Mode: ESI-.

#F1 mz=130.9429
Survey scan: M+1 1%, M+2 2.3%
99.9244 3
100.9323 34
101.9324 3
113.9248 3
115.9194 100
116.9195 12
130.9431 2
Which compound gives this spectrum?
Likely inorganic or metal-containing ion. Observed at 9.5 min. Energy setting: 40.

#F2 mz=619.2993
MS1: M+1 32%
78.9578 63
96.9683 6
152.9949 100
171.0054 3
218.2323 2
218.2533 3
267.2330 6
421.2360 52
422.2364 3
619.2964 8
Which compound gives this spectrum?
Formula candidates: C33H48O9P- 0.19. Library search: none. Observed at 9.5 min. Energy setting: 40.

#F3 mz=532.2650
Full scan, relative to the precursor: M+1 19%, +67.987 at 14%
78.9578 14 O3P-
140.0111 4
152.9943 3
196.0372 8 C5H11NO5P-
214.0478 2
267.2327 100 C17H31O2-
268.2357 3
464.2775 65
532.2679 3 precursor
Which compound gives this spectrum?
Tentative composition C25H43NO9P-. This ion alone may not settle the call. Observed at 9.5 min. Energy setting: 40.

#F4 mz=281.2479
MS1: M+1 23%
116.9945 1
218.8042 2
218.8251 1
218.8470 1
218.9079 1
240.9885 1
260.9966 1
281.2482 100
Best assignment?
The ion is C18H33O2-. May be an in-source fragment. Observed at 9.5 min. Energy setting: 40.

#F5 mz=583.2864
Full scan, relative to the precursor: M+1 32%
70.0854 2
78.9577 59 O3P-
96.9680 9
129.0184 3
146.9597 11
150.9782 3
152.9947 100 C3H6O5P-
153.9979 3
174.9552 22
242.9431 12
267.2323 37 C17H31O2-
268.2358 5
289.0453 3
310.9300 6
410.2410 5
421.2375 10
523.2702 6
583.2816 39 precursor
Annotation?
Tentative composition C26H48O12P-. Observed at 9.5 min. Energy setting: 40.

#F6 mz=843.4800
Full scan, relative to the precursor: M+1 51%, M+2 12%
78.9578 48 O3P-
96.9681 6 H2O4P-
110.9838 2
152.9947 100 C3H6O5P-
167.0103 4
171.0051 5 C3H8O6P-
253.2170 42 C16H29O2-
421.2354 93
422.2413 3
Identity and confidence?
Tentative composition C40H77O14P2-. This ion alone may not settle the call. Observed at 9.6 min. Energy setting: 40.

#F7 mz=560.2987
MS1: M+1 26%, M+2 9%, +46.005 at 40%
78.9578 22 O3P-
96.9680 3
152.9946 48 C3H6O5P-
217.8609 4
217.8995 6
218.7942 3
218.8150 4
218.8352 2
267.2326 100 C17H31O2-
268.2356 2
292.0587 19
560.2987 50 precursor
Best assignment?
Ion C27H47NO9P-, likely [M-H]- of C27H48NO9P; structure open. Observed at 9.6 min. Energy setting: 40.

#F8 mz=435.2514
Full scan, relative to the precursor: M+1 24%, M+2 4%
78.9577 3
110.9839 2
185.0209 2
267.2331 100 C17H31O2-
268.2362 4
435.2513 16 precursor
What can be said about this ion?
Ion C21H40O7P-, likely [M-H]- of C21H41O7P; structure open. Likely class: Glycerophospholipids. A better scan would help confirm this. Observed at 9.6 min. Energy setting: 40.
Possible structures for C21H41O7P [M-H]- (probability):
  CCCCCCCC=CCCCCCCCC(=O)OCC(O)COP(=O)(O)OC (in silico), p=0.10
  something else, p=0.90

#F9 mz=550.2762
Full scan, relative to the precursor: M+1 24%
78.9578 42 O3P-
96.9682 4
152.9947 100 C3H6O5P-
217.9025 2
255.2335 8
267.2325 19 C17H31O2-
268.2369 3
305.9963 2
389.2515 2
421.2351 33 C20H38O7P-
483.2723 5
Identity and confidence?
[M-H]- of C25H46NO10P; a weak lead is CCCCCCCC=CCCCCCCCC(=O)OCC(O)COP(=O)(O)OCC(NC(C)=O)C(=O)O or something close to it. Likely class: Glycerophospholipids. Observed at 9.6 min. Energy setting: 40.
Possible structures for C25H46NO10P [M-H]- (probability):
  CCCCCCCC=CCCCCCCCC(=O)OCC(O)COP(=O)(O)OCC(NC(C)=O)C(=O)O, p=0.39
  something else, p=0.61

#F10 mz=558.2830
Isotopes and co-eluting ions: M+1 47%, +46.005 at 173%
78.9577 47 O3P-
96.9686 6 H2O4P-
152.9947 100 C3H6O5P-
167.0109 2
253.2165 12 C16H29O2-
254.2210 7
267.2323 9 C17H31O2-
290.0429 4
421.2353 17 C20H38O7P-
422.2410 7
558.2863 16 precursor
What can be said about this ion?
A weak lead: LPS 21:4, C27H46NO9P, [M-H]-. Observed at 9.6 min. Energy setting: 40.

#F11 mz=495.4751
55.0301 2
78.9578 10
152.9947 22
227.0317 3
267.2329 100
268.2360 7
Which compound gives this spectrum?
Formula candidates: C32H63O3- 0.51. The first would be C32H64O3 as [M-H]-. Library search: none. The spectrum may be mixed. Observed at 9.6 min. Energy setting: 40.

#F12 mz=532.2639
78.9578 24 O3P-
129.0183 2
140.0113 4
152.9947 33 C3H6O5P-
196.0373 6 C5H11NO5P-
217.8674 12
217.8939 9
227.2016 6 C14H27O2-
267.2326 100 C17H31O2-
268.2370 5
464.2770 60
465.2798 3
Which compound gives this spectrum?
Tentative composition C25H43NO9P-. This ion alone may not settle the call. Observed at 9.6 min. Energy setting: 40.

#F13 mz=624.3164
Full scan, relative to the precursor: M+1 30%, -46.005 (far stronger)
78.9577 50 O3P-
96.9682 5 H2O4P-
152.9946 100 C3H6O5P-
224.8078 2
224.8300 3
253.2156 2
267.2326 26 C17H31O2-
268.2355 3
403.2242 3
421.2365 9
574.2773 15 C27H45NO10P- (loss of CH6O2)
575.2781 3
592.2876 19 C27H47NO11P- (loss of CH4O)
624.3185 7 precursor
Identity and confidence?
Tentative composition C28H51NO12P-. Observed at 9.6 min. Energy setting: 40.

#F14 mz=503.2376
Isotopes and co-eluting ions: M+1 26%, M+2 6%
78.9578 3
110.9838 3
185.0213 3
267.2329 100 C17H31O2-
268.2360 3
435.2513 38 C21H40O7P- (loss of CHNaO2)
503.2361 3 precursor
Which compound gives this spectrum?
Likely the lipid LPA 18:1 (C21H41O7P, [M-H+HCOONa]-). This ion alone may not settle the call. Observed at 9.6 min. Energy setting: 40.

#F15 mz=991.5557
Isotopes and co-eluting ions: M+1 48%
78.9578 13 O3P-
152.9947 25 C3H6O5P-
227.0320 3
267.2327 97 C17H31O2-
268.2363 6
495.2722 100
496.2748 8
Best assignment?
Likely the lipid LPG 17:1 (C23H45O9P, [2M-H]-). This ion alone may not settle the call. Observed at 9.6 min. Energy setting: 40.

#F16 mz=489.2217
78.9578 33 O3P-
96.9679 2
110.9842 5
152.9948 45
167.0110 6
218.2311 3
218.2589 8
220.8706 4
220.8906 4
253.1862 2
253.2171 100 C16H29O2-
253.2479 3
254.2207 5
267.2323 4
293.2494 2
421.2359 74 C20H38O7P- (loss of CHNaO2)
422.2392 5
489.2252 3 precursor
What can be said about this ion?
Ion C21H39NaO9P-, likely [M-H+HCOONa]- of C20H39O7P; structure open. Likely class: Glycerophospholipids. This ion alone may not settle the call. Observed at 9.6 min. Energy setting: 40.

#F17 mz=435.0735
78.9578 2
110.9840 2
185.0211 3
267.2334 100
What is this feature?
Likely multiply charged ion. This ion alone may not settle the call. The spectrum may be mixed. Observed at 9.6 min. Energy setting: 40.

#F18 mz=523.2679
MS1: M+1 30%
78.9577 19 O3P-
152.9948 33 C3H6O5P-
180.9900 4
267.2327 100 C17H31O2-
268.2349 4
295.2624 3
477.2624 2
523.2673 64 precursor
Which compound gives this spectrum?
Tentative composition C24H44O10P-. Observed at 9.6 min. Energy setting: 40.

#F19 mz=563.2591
55.0298 2
78.9578 18 O3P-
96.9682 2
112.9840 2
152.9947 41
227.0318 2
255.2322 8 C16H31O2-
267.2326 100 C17H31O2-
268.2362 6
495.2727 69
496.2776 3
Which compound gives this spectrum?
Likely the lipid LPG 17:1 (C23H45O9P, [M-H+HCOONa]-). This ion alone may not settle the call. Observed at 9.7 min. Energy setting: 40.

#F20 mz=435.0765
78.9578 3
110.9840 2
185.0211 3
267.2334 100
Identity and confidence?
Likely multiply charged ion. This ion alone may not settle the call. The spectrum may be mixed. Observed at 9.7 min. Energy setting: 40.

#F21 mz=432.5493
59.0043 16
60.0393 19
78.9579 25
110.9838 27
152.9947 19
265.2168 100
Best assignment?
Likely inorganic or metal-containing ion. A better scan would help confirm this. Observed at 9.7 min. Energy setting: 40.

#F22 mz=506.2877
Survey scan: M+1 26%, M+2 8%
78.9578 11 O3P-
152.9947 12 C3H6O5P-
217.8023 2
217.8292 3
238.0474 3
267.2329 100 C17H31O2-
268.2360 5
506.2883 42 precursor
Identity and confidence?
Ion C24H45NO8P-, likely [M-H]- of C24H46NO8P; structure open. Likely class: Glycerophospholipids. Observed at 9.7 min. Energy setting: 40.
Possible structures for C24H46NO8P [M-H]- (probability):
  CCCCCCCC=CCCCCCCCC(=O)OCC(O)COP(=O)(O)OCCNC(C)=O, p=0.30
  CCCCCCCC=CCCCCCCCC(=O)NCCOP(=O)(O)OCC(O)COC(C)=O, p=0.03
  something else, p=0.67

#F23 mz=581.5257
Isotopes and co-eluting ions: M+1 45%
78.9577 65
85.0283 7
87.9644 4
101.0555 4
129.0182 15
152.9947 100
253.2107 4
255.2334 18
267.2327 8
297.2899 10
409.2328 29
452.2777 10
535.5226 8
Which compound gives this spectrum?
Tentative composition C35H69N2O4-. A better scan would help confirm this. Observed at 9.7 min. Energy setting: 40.

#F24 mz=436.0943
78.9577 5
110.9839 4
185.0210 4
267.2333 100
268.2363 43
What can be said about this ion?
Likely multiply charged ion. This ion alone may not settle the call. Observed at 9.7 min. Energy setting: 40.

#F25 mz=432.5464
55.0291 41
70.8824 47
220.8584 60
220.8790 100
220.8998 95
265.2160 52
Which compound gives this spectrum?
Likely inorganic or metal-containing ion. Observed at 9.7 min. Energy setting: 40.

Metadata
Organism: Edwardsiella tarda
Acquired on: Agilent 6470A
Material: Bacterial cells
Medium: M9 minimal medium
Strain: ATCC 15947
Time: 5 h
Treatment: control (no arginine)
Sample: chromatography: Normal phase; Agilent ZORBAX Eclipse Plus C18 (100 x 2.1 mm, 3.5 µm)
Dataset: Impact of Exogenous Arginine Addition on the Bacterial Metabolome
